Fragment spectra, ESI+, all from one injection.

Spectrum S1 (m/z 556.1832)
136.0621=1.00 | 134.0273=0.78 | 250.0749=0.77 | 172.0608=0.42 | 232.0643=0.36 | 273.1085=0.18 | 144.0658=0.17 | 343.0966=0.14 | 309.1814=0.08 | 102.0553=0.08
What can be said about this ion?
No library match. No confident formula. By mass alone: 144.0658 C6H10NO3+, 102.0553 C4H8NO2+. Elutes at 0.8 min.

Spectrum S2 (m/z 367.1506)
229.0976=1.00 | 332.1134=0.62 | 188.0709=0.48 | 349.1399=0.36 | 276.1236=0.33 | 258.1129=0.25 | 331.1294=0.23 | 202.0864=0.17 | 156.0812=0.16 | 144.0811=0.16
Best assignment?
[M+H]+ of C17H22N2O7; probably 1-beta-D-Glucopyranosyl-L-tryptophan, NC(Cc1cn(C2OC(CO)C(O)C(O)C2O)c2ccccc12)C(=O)O or a near isomer. Confidence 0.84. Elutes at 0.9 min.
Structure candidates for C17H22N2O7 [M+H]+, most likely first: Tryptophan 2-C-mannoside, NC(Cc1c(C2OC(CO)C(O)C(O)C2O)[nH]c2ccccc12)C(=O)O (0.30); 1-beta-D-Glucopyranosyl-L-tryptophan, NC(Cc1cn(C2OC(CO)C(O)C(O)C2O)c2ccccc12)C(=O)O (0.22); O=C(O)C1Cc2c([nH]c3ccccc23)C(C(O)C(O)C(O)C(O)CO)N1 (0.03); none of these (0.45)
Annotated peaks: m/z 144.0811 C10H10N+; m/z 156.0812 C11H10N+; m/z 188.0709 C11H10NO2+; m/z 202.0864 C12H12NO2+; m/z 229.0976 C13H13N2O2+; m/z 258.1129 C15H16NO3+; m/z 276.1236 C15H18NO4+; m/z 331.1294 C17H19N2O5+; m/z 332.1134 C17H18NO6+; m/z 349.1399 C17H21N2O6+

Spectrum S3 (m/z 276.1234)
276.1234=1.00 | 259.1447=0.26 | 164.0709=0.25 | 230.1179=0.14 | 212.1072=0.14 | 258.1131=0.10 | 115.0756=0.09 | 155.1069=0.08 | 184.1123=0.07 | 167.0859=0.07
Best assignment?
Likely formula C15H17NO4 ([M+H]+, ion C15H18NO4+). Confidence 0.83. Elutes at 1.0 min.
Annotated peaks: m/z 115.0756 C6H11O2+; m/z 155.1069 C9H15O2+; m/z 164.0709 C9H10NO2+; m/z 167.0859 C13H11+; m/z 184.1123 C13H14N+; m/z 212.1072 C14H14NO+; m/z 230.1179 C14H16NO2+; m/z 258.1131 C15H16NO3+; m/z 276.1234 C15H18NO4+ precursor

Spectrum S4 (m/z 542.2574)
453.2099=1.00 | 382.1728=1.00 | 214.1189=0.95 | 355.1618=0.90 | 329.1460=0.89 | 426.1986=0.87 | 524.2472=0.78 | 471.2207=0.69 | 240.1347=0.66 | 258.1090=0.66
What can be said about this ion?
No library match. No confident formula. Neutral losses: H2O to 524.2472. Elutes at 1.1 min.

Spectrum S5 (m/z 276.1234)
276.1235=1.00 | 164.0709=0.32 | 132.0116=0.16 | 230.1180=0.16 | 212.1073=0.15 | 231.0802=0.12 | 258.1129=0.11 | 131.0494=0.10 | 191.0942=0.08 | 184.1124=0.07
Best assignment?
Likely formula C15H17NO4 ([M+H]+, ion C15H18NO4+). Confidence 0.85. Elutes at 1.1 min.
Annotated peaks: m/z 131.0494 C9H7O+; m/z 164.0709 C9H10NO2+; m/z 184.1124 C13H14N+; m/z 191.0942 C11H13NO2+•; m/z 212.1073 C14H14NO+; m/z 230.1180 C14H16NO2+; m/z 258.1129 C15H16NO3+; m/z 276.1235 C15H18NO4+ precursor

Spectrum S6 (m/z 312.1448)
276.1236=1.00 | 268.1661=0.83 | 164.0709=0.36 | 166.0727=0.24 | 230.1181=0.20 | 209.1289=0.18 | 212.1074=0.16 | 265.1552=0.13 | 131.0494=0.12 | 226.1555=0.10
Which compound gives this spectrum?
Likely formula C15H21NO6 ([M+H]+, ion C15H22NO6+). Confidence 0.86. Elutes at 1.2 min.
Structure candidates for C15H21NO6 [M+H]+, most likely first: Domoic acid, CC(=CC=CC(C)C(=O)O)C1CNC(C(=O)O)C1CC(=O)O (0.14); none of these (0.86)
Annotated peaks: m/z 131.0494 C9H7O+; m/z 164.0709 C9H10NO2+; m/z 212.1074 C14H14NO+; m/z 230.1181 C14H16NO2+; m/z 276.1236 C15H18NO4+

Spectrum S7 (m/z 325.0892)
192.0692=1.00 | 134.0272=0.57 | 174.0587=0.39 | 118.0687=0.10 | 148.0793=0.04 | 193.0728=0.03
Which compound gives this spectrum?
Likely formula C11H20N2O5S2 ([M+H]+, ion C11H21N2O5S2+). Likely class: Carboxylic acids and derivatives. Confidence 0.73. Elutes at 1.2 min.
Annotated peaks: m/z 118.0687 C5H12NS+; m/z 134.0272 C4H8NO2S+; m/z 174.0587 C7H12NO2S+; m/z 192.0692 C7H14NO3S+

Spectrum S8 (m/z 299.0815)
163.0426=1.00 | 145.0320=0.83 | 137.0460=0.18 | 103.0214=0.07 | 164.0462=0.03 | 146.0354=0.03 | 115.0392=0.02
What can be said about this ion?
Tentatively 5'-Methylthioinosine, CSCC1OC(n2cnc3c(=O)[nH]cnc32)C(O)C1O or a related isomer (C11H14N4O4S, [M+H]+). Confidence 0.65. Elutes at 1.4 min.
Structure candidates for C11H14N4O4S [M+H]+, most likely first: 5'-Methylthioinosine, CSCC1OC(n2cnc3c(=O)[nH]cnc32)C(O)C1O (0.26); CSC1OC(Cn2cnc3c(=O)[nH]cnc32)C(O)C1O (0.04); CSC1C(O)C(CO)OC1n1cnc2c(=O)[nH]cnc21 (0.03); none of these (0.67)
Annotated peaks: m/z 103.0214 C4H7OS+; m/z 137.0460 C5H5N4O+; m/z 145.0320 C6H9O2S+; m/z 163.0426 C6H11O3S+

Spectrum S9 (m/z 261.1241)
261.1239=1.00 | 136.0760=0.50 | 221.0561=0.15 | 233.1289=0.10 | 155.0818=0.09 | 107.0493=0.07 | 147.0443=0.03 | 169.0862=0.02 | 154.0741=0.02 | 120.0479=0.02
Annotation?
[M+H]+ of C14H16N2O3; probably cyclo(tyrosyl-prolyl), O=C1NC(Cc2ccc(O)cc2)C(=O)N2CCCC12 or a near isomer. Likely class: Carboxylic acids and derivatives. Confidence 0.82. Elutes at 1.6 min.
Structure candidates for C14H16N2O3 [M+H]+, most likely first: cyclo(tyrosyl-prolyl), O=C1NC(Cc2ccc(O)cc2)C(=O)N2CCCC12 (0.82); none of these (0.18)
Annotated peaks: m/z 107.0493 C7H7O+; m/z 136.0760 C8H10NO+; m/z 147.0443 C9H7O2+; m/z 155.0818 C7H11N2O2+; m/z 169.0862 C9H13O3+; m/z 233.1289 C13H17N2O2+; m/z 261.1239 C14H17N2O3+ precursor

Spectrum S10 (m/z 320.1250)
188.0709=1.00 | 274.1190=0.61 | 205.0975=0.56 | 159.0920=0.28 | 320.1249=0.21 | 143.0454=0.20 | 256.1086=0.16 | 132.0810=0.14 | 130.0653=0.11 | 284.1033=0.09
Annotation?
Tentatively NC(CC(=O)NC(Cc1c[nH]c2ccccc12)C(=O)O)C(=O)O or a related isomer (C15H17N3O5, [M+H]+). Likely class: Carboxylic acids and derivatives. Confidence 0.52. Elutes at 1.8 min.
Structure candidates for C15H17N3O5 [M+H]+, most likely first: NC(CC(=O)NC(Cc1c[nH]c2ccccc12)C(=O)O)C(=O)O (0.40); aspartyltryptophan, NC(CC(=O)O)C(=O)NC(Cc1c[nH]c2ccccc12)C(=O)O (0.21); none of these (0.39)
Annotated peaks: m/z 130.0653 C9H8N+; m/z 132.0810 C9H10N+; m/z 143.0454 C5H7N2O3+; m/z 159.0920 C10H11N2+; m/z 188.0709 C11H10NO2+; m/z 205.0975 C11H13N2O2+; m/z 256.1086 C14H14N3O2+; m/z 274.1190 C14H16N3O3+; m/z 284.1033 C15H14N3O3+; m/z 320.1249 C15H18N3O5+ precursor

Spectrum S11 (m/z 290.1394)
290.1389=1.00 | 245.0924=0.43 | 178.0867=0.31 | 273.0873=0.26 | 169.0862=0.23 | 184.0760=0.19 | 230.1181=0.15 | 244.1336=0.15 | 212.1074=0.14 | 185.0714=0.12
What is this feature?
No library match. No confident formula. Neutral losses: CH2O2 to 244.1336, C2H4O2 to 230.1181. Elutes at 1.9 min.

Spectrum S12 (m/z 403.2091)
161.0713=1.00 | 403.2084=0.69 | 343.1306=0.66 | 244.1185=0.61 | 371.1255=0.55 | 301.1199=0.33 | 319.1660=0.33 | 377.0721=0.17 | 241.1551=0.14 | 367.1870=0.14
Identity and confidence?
Likely formula C18H30N2O8 ([M+H]+, ion C18H31N2O8+). This scan alone may not settle the call. Confidence 0.78. Elutes at 2.0 min.
Annotated peaks: m/z 161.0713 C9H9N2O+; m/z 241.1551 C12H21N2O3+; m/z 244.1185 C11H18NO5+; m/z 301.1199 C16H17N2O4+; m/z 319.1660 C17H23N2O4+; m/z 367.1870 C18H27N2O6+; m/z 403.2084 C18H31N2O8+ precursor

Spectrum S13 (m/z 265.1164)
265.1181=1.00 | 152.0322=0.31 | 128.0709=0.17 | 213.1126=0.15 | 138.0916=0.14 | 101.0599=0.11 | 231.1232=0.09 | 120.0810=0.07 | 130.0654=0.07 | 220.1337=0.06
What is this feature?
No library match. No confident formula. By mass alone: 138.0916 C8H12NO+, 128.0709 C6H10NO2+, 120.0810 C8H10N+, 101.0599 C5H9O2+. Possible markers: 120.0810 (phenylalanine immonium). Elutes at 2.0 min.

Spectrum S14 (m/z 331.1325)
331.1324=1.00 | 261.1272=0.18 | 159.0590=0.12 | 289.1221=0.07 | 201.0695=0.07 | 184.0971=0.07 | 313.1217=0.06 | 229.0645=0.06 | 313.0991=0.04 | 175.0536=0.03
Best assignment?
Best ion formula, uncertain: C14H23N2O5S+. Confidence 0.58. Elutes at 2.0 min.
Annotated peaks: m/z 159.0590 C6H11N2OS+; m/z 184.0971 C9H14NO3+; m/z 201.0695 C8H13N2O2S+; m/z 229.0645 C9H13N2O3S+; m/z 261.1272 C11H21N2O3S+; m/z 289.1221 C12H21N2O4S+; m/z 313.0991 C14H19NO5S+•; m/z 313.1217 C14H21N2O4S+; m/z 331.1324 C14H23N2O5S+ precursor

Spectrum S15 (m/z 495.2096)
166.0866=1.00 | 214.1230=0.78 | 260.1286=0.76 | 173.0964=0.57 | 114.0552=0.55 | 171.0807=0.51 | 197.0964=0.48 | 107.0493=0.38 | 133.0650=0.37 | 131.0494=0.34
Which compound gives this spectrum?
Reads as calcium adduct ion (CaC18H37N3O10+). Confidence 0.51. Elutes at 2.0 min.

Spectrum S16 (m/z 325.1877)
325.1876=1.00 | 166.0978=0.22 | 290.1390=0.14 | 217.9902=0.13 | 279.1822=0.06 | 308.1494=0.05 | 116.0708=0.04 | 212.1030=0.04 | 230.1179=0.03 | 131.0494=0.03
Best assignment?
Best ion formula, uncertain: C15H25N4O4+. The call may need more than this one scan. Confidence 0.68. Elutes at 2.0 min.
Annotated peaks: m/z 116.0708 C5H10NO2+; m/z 131.0494 C9H7O+; m/z 166.0978 C8H12N3O+; m/z 212.1030 C9H14N3O3+; m/z 230.1179 C14H16NO2+; m/z 279.1822 C14H23N4O2+; m/z 325.1876 C15H25N4O4+ precursor

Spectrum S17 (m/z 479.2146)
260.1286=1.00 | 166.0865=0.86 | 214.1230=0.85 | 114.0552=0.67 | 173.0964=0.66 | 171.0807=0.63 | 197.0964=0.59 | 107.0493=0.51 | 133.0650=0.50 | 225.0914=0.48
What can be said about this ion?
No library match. No confident formula. By mass alone: 114.0552 C5H8NO2+, 107.0493 C7H7O+. Elutes at 2.1 min.

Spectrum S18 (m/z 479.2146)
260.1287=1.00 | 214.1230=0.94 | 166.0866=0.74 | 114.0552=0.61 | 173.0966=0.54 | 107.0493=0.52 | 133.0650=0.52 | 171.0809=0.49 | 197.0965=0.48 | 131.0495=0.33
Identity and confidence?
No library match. No confident formula. By mass alone: 114.0552 C5H8NO2+, 107.0493 C7H7O+. Elutes at 2.2 min.

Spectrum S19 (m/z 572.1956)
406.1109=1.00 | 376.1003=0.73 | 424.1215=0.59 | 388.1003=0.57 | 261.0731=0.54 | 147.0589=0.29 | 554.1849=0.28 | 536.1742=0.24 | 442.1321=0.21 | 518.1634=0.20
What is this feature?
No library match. No confident formula. Neutral losses: H2O to 554.1849, 2 H2O to 536.1742, 3 H2O to 518.1634. Elutes at 2.2 min.

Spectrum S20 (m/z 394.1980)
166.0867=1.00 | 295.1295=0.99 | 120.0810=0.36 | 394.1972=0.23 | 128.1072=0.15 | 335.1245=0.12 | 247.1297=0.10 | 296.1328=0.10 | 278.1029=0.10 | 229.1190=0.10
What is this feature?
Likely formula C19H27N3O6 ([M+H]+, ion C19H28N3O6+). Confidence 0.84. Elutes at 2.2 min.
Structure candidates for C19H27N3O6 [M+H]+, most likely first: Val-Glu-Phe, CC(C)C(N)C(=O)NC(CCC(=O)O)C(=O)NC(Cc1ccccc1)C(=O)O (0.15); Asp-Leu-Phe, CC(C)CC(NC(=O)C(N)CC(=O)O)C(=O)NC(Cc1ccccc1)C(=O)O (0.08); Asp-Ile-Phe, CCC(C)C(NC(=O)C(N)CC(=O)O)C(=O)NC(Cc1ccccc1)C(=O)O (0.04); CCCC(N)C(=O)NC(CCC(=O)O)C(=O)NC(Cc1ccccc1)C(=O)O (in silico) (0.03); none of these (0.70)
Annotated peaks: m/z 120.0810 C8H10N+; m/z 128.1072 C7H14NO+; m/z 166.0867 C9H12NO2+; m/z 229.1190 C10H17N2O4+; m/z 247.1297 C10H19N2O5+; m/z 278.1029 C14H16NO5+; m/z 295.1295 C14H19N2O5+; m/z 335.1245 C16H19N2O6+; m/z 394.1972 C19H28N3O6+ precursor

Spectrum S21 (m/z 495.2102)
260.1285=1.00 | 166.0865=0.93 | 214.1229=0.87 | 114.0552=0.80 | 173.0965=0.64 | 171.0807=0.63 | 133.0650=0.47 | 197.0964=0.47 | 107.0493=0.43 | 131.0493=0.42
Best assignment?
Reads as calcium adduct ion (CaC18H37N3O10+). Confidence 0.51. Elutes at 2.2 min.

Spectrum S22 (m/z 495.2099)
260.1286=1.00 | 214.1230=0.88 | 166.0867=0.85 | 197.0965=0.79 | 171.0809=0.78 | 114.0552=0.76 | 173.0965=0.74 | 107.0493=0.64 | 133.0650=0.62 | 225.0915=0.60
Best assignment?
Reads as calcium adduct ion (CaC18H37N3O10+). Confidence 0.51. Elutes at 2.3 min.

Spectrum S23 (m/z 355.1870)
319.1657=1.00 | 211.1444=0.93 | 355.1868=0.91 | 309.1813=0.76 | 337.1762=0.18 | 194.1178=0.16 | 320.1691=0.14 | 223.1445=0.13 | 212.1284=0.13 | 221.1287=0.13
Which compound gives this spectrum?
Likely formula C17H26N2O6 ([M+H]+, ion C17H27N2O6+). Confidence 0.82. Elutes at 2.4 min.
Structure candidates for C17H26N2O6 [M+H]+, most likely first: CC(C)CC1C(=O)N2CCCC2C2(O)OC(C(=O)O)(C(C)C)C(=O)N12 (0.43); CC(C)(CO)C(O)C(=O)NCCC(=O)NCCc1ccc(O)c(O)c1 (0.03); none of these (0.54)
Annotated peaks: m/z 194.1178 C11H16NO2+; m/z 211.1444 C11H19N2O2+; m/z 212.1284 C11H18NO3+; m/z 221.1287 C12H17N2O2+; m/z 223.1445 C12H19N2O2+; m/z 309.1813 C16H25N2O4+; m/z 319.1657 C17H23N2O4+; m/z 337.1762 C17H25N2O5+; m/z 355.1868 C17H27N2O6+ precursor

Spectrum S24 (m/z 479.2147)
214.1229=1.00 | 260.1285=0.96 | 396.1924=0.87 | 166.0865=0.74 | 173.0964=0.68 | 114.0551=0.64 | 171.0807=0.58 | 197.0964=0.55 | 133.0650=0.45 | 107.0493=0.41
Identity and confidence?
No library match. No confident formula. By mass alone: 114.0551 C5H8NO2+, 107.0493 C7H7O+. Elutes at 2.5 min.

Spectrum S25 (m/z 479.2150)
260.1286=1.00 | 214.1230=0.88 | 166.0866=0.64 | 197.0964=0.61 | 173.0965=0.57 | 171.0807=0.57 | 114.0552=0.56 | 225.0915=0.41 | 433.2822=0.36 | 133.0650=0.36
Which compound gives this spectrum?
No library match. No confident formula. By mass alone: 114.0552 C5H8NO2+. Elutes at 2.6 min.

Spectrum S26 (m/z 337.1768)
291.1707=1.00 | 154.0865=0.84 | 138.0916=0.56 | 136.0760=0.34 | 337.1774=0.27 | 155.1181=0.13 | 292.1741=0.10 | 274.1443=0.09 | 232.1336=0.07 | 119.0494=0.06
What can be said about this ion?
Likely formula C17H24N2O5 ([M+H]+, ion C17H25N2O5+). Confidence 0.79. Elutes at 2.7 min.
Annotated peaks: m/z 119.0494 C8H7O+; m/z 136.0760 C8H10NO+; m/z 138.0916 C8H12NO+; m/z 154.0865 C8H12NO2+; m/z 155.1181 C8H15N2O+; m/z 232.1336 C14H18NO2+; m/z 274.1443 C16H20NO3+; m/z 291.1707 C16H23N2O3+; m/z 337.1774 C17H25N2O5+ precursor

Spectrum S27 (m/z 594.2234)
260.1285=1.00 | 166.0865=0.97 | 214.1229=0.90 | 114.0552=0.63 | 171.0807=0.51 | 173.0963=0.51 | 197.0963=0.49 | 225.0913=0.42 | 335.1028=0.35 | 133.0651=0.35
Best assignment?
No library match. No confident formula. By mass alone: 114.0552 C5H8NO2+. Elutes at 2.8 min.

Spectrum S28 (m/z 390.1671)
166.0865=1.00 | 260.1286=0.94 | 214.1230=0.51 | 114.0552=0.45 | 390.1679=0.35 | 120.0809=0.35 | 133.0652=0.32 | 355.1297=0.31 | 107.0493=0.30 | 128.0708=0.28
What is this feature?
Best ion formula, uncertain: C19H24N3O6+. Confidence 0.78. Elutes at 2.8 min.
Annotated peaks: m/z 107.0493 C7H7O+; m/z 114.0552 C5H8NO2+; m/z 120.0809 C8H10N+; m/z 128.0708 C6H10NO2+; m/z 133.0652 C9H9O+; m/z 166.0865 C9H12NO2+; m/z 214.1230 C14H16NO+; m/z 260.1286 C15H18NO3+; m/z 355.1297 C19H19N2O5+; m/z 390.1679 C19H24N3O6+ precursor

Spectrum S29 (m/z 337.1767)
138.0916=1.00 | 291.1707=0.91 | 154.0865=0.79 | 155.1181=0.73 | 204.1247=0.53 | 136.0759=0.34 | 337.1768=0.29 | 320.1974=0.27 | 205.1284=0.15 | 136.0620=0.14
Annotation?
Likely formula C17H24N2O5 ([M+H]+, ion C17H25N2O5+). Confidence 0.77. Elutes at 2.8 min.
Annotated peaks: m/z 136.0759 C8H10NO+; m/z 138.0916 C8H12NO+; m/z 154.0865 C8H12NO2+; m/z 155.1181 C8H15N2O+; m/z 204.1247 C12H16N2O+•; m/z 291.1707 C16H23N2O3+; m/z 337.1768 C17H25N2O5+ precursor

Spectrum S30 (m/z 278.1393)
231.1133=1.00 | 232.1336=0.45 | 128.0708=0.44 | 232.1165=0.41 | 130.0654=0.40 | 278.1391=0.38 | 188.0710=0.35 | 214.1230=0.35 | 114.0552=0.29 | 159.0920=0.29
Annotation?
Best ion formula, uncertain: C15H20NO4+. Confidence 0.83. Elutes at 3.1 min.
Annotated peaks: m/z 114.0552 C5H8NO2+; m/z 128.0708 C6H10NO2+; m/z 130.0654 C9H8N+; m/z 188.0710 C11H10NO2+; m/z 214.1230 C14H16NO+; m/z 232.1336 C14H18NO2+; m/z 278.1391 C15H20NO4+ precursor

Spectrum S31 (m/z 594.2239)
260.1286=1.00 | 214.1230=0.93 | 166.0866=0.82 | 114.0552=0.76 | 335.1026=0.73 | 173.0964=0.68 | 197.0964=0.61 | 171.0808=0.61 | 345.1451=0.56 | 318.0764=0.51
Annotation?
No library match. No confident formula. By mass alone: 114.0552 C5H8NO2+. Elutes at 3.1 min.

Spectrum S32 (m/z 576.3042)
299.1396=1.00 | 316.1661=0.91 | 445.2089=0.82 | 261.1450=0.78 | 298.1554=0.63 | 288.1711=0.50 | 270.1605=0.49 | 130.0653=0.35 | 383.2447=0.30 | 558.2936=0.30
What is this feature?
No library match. Ranked ion formulas (unconfirmed): C31H43N3NaO6+, score 0.11. Neutral losses: H2O to 558.2936. By mass alone: 130.0653 C9H8N+. Possible markers: 130.0653 (indole methylene). Elutes at 3.2 min.

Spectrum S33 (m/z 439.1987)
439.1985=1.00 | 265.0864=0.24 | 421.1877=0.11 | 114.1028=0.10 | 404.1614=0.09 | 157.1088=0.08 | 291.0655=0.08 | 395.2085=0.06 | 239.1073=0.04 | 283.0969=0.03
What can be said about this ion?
Likely formula C23H26N4O5 ([M+H]+, ion C23H27N4O5+). Confidence 0.82. Elutes at 3.2 min.
Structure candidates for C23H26N4O5 [M+H]+, most likely first: NC(N)=NCCCCNC(=O)C=Cc1ccc2c(c1)C(C(=O)O)C(c1ccc(O)cc1)O2 (0.09); NC(N)=NCCCCNC(=O)C1c2cc(C=CC(=O)O)ccc2OC1c1ccc(O)cc1 (0.09); N=C(N)NCCCCNC(=O)C1C(=Cc2ccc(O)cc2)C(=O)OC1c1ccc(O)cc1 (in silico) (0.03); none of these (0.79)
Annotated peaks: m/z 114.1028 C5H12N3+; m/z 157.1088 C6H13N4O+; m/z 239.1073 C16H15O2+; m/z 265.0864 C17H13O3+; m/z 283.0969 C17H15O4+; m/z 291.0655 C18H11O4+; m/z 395.2085 C22H27N4O3+; m/z 404.1614 C23H22N3O4+; m/z 421.1877 C23H25N4O4+; m/z 439.1985 C23H27N4O5+ precursor

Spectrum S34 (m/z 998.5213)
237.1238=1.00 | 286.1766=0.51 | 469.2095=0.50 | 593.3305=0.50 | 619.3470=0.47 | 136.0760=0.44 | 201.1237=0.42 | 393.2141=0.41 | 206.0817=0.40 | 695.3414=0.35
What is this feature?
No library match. No confident formula. By mass alone: 136.0760 C8H10NO+. Possible markers: 136.0760 (tyrosine immonium). Elutes at 3.2 min.

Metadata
Species: Streptomyces sp.
Acquired on: Q Exactive
Preparation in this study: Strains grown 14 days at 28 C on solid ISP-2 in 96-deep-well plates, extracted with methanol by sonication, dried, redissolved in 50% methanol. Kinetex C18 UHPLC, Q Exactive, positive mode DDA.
This injection: method: C18 reversed phase, positive mode DDA, Q Exactive; material: culture extract; time: 14 days; extract: methanol; medium: ISP-2 agar
Title: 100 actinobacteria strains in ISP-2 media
